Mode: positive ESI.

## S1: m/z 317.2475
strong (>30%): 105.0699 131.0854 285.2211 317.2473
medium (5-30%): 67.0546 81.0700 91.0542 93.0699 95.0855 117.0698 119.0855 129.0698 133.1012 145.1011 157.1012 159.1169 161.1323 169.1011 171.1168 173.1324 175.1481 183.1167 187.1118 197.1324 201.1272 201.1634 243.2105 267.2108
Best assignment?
C21H33O2+; most likely C21H32O2 as [M+H]+. No structure assigned. Retention time: 7.4 min.
Peak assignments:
  67.0546: C5H7+
  81.0700: C6H9+
  91.0542: C7H7+
  93.0699: C7H9+
  95.0855: C7H11+
  105.0699: C8H9+
  117.0698: C9H9+
  119.0855: C9H11+
  129.0698: C10H9+
  131.0854: C10H11+
  133.1012: C10H13+
  145.1011: C11H13+
  157.1012: C12H13+
  159.1169: C12H15+
  161.1323: C12H17+
  169.1011: C13H13+
  171.1168: C13H15+
  173.1324: C13H17+
  175.1481: C13H19+
  187.1118: C13H15O+
  201.1272: C14H17O+
  201.1634: C15H21+
  243.2105: C18H27+
  267.2108: C20H27+
  285.2211: C20H29O+
  317.2473: C21H33O2+ (precursor)

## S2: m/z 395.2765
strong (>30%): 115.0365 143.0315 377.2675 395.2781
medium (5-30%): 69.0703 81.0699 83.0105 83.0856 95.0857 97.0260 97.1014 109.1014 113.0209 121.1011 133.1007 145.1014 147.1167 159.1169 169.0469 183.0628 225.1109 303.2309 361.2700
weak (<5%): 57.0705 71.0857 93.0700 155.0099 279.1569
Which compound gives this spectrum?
Ion formula probably C21H40NaO5+. Another ion of the same compound would help confirm this. Retention time: 7.6 min.
Peak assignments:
  57.0705: C4H9+
  69.0703: C5H9+
  71.0857: C5H11+
  81.0699: C6H9+
  83.0105: C2H4NaO2+
  83.0856: C6H11+
  93.0700: C7H9+
  95.0857: C7H11+
  97.0260: C3H6NaO2+
  97.1014: C7H13+
  109.1014: C8H13+
  113.0209: C3H6NaO3+
  115.0365: C3H8NaO3+
  133.1007: C10H13+
  143.0315: C4H8NaO4+
  145.1014: C11H13+
  147.1167: C11H15+
  159.1169: C12H15+
  169.0469: C6H10NaO4+
  183.0628: C7H12NaO4+
  279.1569: C14H24NaO4+
  303.2309: C20H31O2+
  395.2781: C21H40NaO5+ (precursor)

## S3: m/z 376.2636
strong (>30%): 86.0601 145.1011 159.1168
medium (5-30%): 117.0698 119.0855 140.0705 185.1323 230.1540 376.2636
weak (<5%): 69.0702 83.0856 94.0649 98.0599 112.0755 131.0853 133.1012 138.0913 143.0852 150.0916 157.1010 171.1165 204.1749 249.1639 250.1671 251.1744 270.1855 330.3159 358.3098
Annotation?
Ion formula probably C26H34NO+. Retention time: 7.4 min.
Peak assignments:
  86.0601: C4H8NO+
  117.0698: C9H9+
  119.0855: C9H11+
  131.0853: C10H11+
  145.1011: C11H13+
  157.1010: C12H13+
  159.1168: C12H15+
  185.1323: C14H17+
  230.1540: C15H20NO+
  376.2636: C26H34NO+ (precursor)

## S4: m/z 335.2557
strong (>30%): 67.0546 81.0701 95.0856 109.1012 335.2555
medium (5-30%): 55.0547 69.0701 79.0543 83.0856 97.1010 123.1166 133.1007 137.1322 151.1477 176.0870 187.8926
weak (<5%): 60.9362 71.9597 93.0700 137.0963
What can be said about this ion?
Ion formula probably C19H36NaO3+. Retention time: 7.6 min.
Peak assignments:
  55.0547: C4H7+
  67.0546: C5H7+
  69.0701: C5H9+
  79.0543: C6H7+
  81.0701: C6H9+
  83.0856: C6H11+
  93.0700: C7H9+
  95.0856: C7H11+
  97.1010: C7H13+
  109.1012: C8H13+
  123.1166: C9H15+
  133.1007: C10H13+
  137.0963: C9H13O+
  137.1322: C10H17+
  151.1477: C11H19+
  335.2555: C19H36NaO3+ (precursor)

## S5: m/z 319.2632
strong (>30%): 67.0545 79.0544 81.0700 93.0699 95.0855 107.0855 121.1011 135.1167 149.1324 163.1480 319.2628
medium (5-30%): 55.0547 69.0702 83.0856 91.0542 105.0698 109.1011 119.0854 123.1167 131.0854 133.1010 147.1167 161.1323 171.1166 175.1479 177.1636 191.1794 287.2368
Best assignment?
A weak lead: FA 20:3;O methyl ester, C21H36O3, [M+H-H2O]+. Retention time: 7.4 min.
Peak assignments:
  55.0547: C4H7+
  67.0545: C5H7+
  69.0702: C5H9+
  79.0544: C6H7+
  81.0700: C6H9+
  83.0856: C6H11+
  91.0542: C7H7+
  93.0699: C7H9+
  95.0855: C7H11+
  105.0698: C8H9+
  107.0855: C8H11+
  109.1011: C8H13+
  119.0854: C9H11+
  123.1167: C9H15+
  131.0854: C10H11+
  133.1010: C10H13+
  135.1167: C10H15+
  147.1167: C11H15+
  149.1324: C11H17+
  161.1323: C12H17+
  163.1480: C12H19+
  171.1166: C13H15+
  175.1479: C13H19+
  177.1636: C13H21+
  191.1794: C14H23+
  287.2368: C20H31O+
  319.2628: C21H35O2+ (precursor)

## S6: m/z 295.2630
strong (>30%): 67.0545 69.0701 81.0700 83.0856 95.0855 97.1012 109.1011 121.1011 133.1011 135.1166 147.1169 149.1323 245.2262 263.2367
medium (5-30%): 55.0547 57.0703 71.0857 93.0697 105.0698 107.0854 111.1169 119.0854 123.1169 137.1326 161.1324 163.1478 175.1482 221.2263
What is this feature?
A weak lead: FA 18:1;O methyl ester, C19H36O3, [M+H-H2O]+. Retention time: 7.6 min.
Peak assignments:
  55.0547: C4H7+
  57.0703: C4H9+
  67.0545: C5H7+
  69.0701: C5H9+
  71.0857: C5H11+
  81.0700: C6H9+
  83.0856: C6H11+
  93.0697: C7H9+
  95.0855: C7H11+
  97.1012: C7H13+
  105.0698: C8H9+
  107.0854: C8H11+
  109.1011: C8H13+
  111.1169: C8H15+
  119.0854: C9H11+
  123.1169: C9H15+
  133.1011: C10H13+
  135.1166: C10H15+
  137.1326: C10H17+
  147.1169: C11H15+
  149.1323: C11H17+
  161.1324: C12H17+
  163.1478: C12H19+
  221.2263: C16H29+
  245.2262: C18H29+
  263.2367: C18H31O+

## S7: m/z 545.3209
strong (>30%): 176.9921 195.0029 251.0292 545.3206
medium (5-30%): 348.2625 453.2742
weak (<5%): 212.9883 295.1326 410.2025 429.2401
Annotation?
Likely the lipid LPG O-20:2 (C26H51O8P, [M+Na]+). Retention time: 7.6 min.
Peak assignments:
  176.9921: C3H7NaO5P+
  195.0029: C3H9NaO6P+
  251.0292: C6H13NaO7P+
  453.2742: C23H43NaO5P+
  545.3206: C26H51NaO8P+ (precursor)

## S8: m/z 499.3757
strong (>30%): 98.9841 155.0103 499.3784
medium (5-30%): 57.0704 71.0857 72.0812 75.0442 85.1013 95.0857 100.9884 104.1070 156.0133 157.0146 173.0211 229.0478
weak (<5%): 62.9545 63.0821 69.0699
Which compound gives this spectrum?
By mass alone: 104.1070 C5H14NO+, 95.0857 C7H11+, 85.1013 C6H13+, 75.0442 C3H7O2+, 72.0812 C4H10N+, 71.0857 C5H11+, 69.0699 C5H9+. Tentative formulas, best first: C30H52NaO4+ (56% of fragment height). Retention time: 7.5 min.

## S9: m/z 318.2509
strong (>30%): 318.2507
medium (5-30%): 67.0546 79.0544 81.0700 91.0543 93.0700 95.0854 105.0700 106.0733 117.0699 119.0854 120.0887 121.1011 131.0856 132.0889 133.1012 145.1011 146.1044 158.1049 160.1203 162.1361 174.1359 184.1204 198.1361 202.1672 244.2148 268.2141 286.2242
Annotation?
Ion formula C21H33O2+; adduct and structure open. What was isolated is the M+1 isotope of that ion. Retention time: 7.5 min.

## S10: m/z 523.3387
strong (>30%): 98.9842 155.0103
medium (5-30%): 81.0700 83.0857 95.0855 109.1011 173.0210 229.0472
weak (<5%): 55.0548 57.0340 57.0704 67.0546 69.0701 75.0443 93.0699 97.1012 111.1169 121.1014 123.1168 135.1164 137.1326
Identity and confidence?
Ion formula probably C26H52O8P+. Likely class: Glycerophospholipids. Retention time: 7.6 min.
Peak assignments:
  67.0546: C5H7+
  69.0701: C5H9+
  81.0700: C6H9+
  83.0857: C6H11+
  95.0855: C7H11+
  97.1012: C7H13+
  98.9842: H4O4P+
  109.1011: C8H13+
  155.0103: C3H8O5P+
  173.0210: C3H10O6P+
  229.0472: C6H14O7P+

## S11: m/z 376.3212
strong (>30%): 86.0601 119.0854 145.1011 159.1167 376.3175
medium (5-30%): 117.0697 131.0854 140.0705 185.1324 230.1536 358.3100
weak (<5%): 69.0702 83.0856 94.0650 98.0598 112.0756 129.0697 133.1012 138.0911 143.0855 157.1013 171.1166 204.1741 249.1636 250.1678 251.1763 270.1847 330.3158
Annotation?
A weak lead: NAE 22:4, C24H41NO2, [M+H]+. A better scan would help confirm this. Retention time: 7.4 min.
Peak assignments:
  86.0601: C4H8NO+
  117.0697: C9H9+
  119.0854: C9H11+
  131.0854: C10H11+
  140.0705: C7H10NO2+
  145.1011: C11H13+
  157.1013: C12H13+
  159.1167: C12H15+
  185.1324: C14H17+
  330.3158: C23H40N+
  358.3100: C24H40NO+
  376.3175: C24H42NO2+ (precursor)

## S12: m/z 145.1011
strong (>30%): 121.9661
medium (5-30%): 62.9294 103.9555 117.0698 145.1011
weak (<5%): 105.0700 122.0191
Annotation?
Ion formula C11H13+; adduct and structure open. A better scan would help confirm this. Some main peaks are unassigned, so the spectrum may be mixed. Retention time: 7.4 min.

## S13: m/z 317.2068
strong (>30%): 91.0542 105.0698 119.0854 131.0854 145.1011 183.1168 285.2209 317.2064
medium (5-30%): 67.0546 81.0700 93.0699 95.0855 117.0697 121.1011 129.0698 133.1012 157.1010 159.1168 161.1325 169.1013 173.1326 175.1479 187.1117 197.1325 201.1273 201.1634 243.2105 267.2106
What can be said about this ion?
By mass alone: 161.1325 C12H17+, 133.1012 C10H13+, 119.0854 C9H11+, 117.0697 C9H9+, 105.0698 C8H9+, 95.0855 C7H11+, 93.0699 C7H9+, 91.0542 C7H7+, 81.0700 C6H9+, 67.0546 C5H7+. Retention time: 7.5 min.

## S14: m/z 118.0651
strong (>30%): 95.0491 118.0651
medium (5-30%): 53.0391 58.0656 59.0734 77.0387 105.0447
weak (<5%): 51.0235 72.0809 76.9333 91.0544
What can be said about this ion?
Ion formula probably C8H8N+. Retention time: 7.5 min.

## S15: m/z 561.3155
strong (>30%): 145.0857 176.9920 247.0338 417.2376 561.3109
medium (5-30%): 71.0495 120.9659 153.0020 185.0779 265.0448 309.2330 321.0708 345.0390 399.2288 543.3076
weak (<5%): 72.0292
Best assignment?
By mass alone: 145.0857 C7H13O3+, 71.0495 C4H7O+. Retention time: 7.6 min.

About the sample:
Source given for the study: environmental samples
MS platform: Q Exactive
Method: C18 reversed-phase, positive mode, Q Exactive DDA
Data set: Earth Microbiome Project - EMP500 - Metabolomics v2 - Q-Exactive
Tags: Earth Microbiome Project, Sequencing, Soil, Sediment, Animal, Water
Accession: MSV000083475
